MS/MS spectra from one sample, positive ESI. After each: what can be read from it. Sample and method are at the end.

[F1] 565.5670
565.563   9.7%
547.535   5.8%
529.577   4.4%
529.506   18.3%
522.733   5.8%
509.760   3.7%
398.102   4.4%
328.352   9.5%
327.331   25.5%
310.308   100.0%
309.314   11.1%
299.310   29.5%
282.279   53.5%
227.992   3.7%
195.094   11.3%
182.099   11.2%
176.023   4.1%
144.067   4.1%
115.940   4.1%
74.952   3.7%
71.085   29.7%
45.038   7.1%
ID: [M+H]+ of C36H72N2O2; a weak lead is N-[2-(hexadecanoylamino)ethyl]octadecanamide, CCCCCCCCCCCCCCCCCC(=O)NCCNC(=O)CCCCCCCCCCCCCCC or something close to it. It comes off at 9.4 min.

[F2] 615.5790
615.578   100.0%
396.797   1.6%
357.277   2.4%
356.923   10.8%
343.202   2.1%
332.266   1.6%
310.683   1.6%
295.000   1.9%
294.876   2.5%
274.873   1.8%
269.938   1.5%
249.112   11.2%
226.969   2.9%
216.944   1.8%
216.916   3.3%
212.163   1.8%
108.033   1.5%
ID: Tentative composition C38H76N2NaO2+. Another ion of the same compound would help confirm this. It comes off at 9.4 min.

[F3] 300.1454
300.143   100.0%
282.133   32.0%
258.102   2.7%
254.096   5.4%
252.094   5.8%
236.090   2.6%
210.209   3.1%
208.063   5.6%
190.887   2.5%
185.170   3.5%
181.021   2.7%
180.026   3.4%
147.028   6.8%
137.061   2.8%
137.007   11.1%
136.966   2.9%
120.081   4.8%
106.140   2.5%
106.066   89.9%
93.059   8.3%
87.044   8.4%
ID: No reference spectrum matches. No formula scored well. Mass differences fit H2O to 282.133. By mass alone: 147.028 C5H7O5+, 87.044 C4H7O2+. It comes off at 9.4 min.

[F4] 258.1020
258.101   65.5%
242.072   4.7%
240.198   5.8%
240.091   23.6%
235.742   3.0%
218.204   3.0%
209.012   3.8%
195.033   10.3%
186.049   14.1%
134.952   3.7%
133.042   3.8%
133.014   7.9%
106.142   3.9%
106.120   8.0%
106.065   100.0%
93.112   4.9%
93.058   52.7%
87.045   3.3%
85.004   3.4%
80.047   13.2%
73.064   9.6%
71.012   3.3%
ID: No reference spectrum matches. No formula scored well. Mass differences fit H2O to 240.091. By mass alone: 106.065 C7H8N+. It comes off at 9.3 min.

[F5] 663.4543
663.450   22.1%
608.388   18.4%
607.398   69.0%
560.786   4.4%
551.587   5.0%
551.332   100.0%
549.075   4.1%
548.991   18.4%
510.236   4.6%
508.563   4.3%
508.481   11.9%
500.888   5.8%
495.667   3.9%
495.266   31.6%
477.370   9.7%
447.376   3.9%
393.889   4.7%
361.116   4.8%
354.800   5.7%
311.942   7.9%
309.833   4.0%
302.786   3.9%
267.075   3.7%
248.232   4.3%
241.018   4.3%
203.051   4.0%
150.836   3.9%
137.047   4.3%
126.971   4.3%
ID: Ion formula C42H64O4P+; adduct and structure open. A better scan would help confirm this. It comes off at 9.4 min.

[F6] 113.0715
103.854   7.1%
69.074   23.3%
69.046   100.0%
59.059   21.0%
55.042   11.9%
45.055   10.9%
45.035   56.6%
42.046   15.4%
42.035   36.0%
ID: Ion formula C5H9N2O+; adduct and structure open. A better scan would help confirm this. It comes off at 9.1 min.

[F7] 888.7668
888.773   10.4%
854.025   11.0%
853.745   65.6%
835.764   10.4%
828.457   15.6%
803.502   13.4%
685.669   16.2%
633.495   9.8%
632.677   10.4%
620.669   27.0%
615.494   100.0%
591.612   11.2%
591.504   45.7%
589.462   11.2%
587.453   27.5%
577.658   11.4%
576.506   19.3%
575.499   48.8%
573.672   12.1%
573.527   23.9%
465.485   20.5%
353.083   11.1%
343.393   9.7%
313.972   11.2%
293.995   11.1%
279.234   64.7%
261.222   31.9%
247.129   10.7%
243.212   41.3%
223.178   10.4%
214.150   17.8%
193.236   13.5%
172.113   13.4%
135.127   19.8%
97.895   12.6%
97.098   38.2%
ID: Tentative composition C55H102NO7+. The call may need more than this one scan. It comes off at 9.1 min.

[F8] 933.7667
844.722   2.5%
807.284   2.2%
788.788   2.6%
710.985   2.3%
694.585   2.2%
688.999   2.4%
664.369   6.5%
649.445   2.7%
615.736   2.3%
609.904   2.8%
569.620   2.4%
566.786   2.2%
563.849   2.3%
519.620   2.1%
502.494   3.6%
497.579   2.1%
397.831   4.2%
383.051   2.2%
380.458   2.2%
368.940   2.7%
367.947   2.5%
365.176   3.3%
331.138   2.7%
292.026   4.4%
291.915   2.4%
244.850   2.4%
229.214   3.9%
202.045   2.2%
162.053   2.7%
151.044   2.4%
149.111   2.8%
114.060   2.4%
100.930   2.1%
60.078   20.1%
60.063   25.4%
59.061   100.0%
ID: Ion formula C59H101N2O6+; adduct and structure open. Another ion of the same compound would help confirm this. It comes off at 9.2 min.

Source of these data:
Organism or sample type: Mus musculus
Run details: method: Q-TOF positive mode, MS/MS, CSH column
Title: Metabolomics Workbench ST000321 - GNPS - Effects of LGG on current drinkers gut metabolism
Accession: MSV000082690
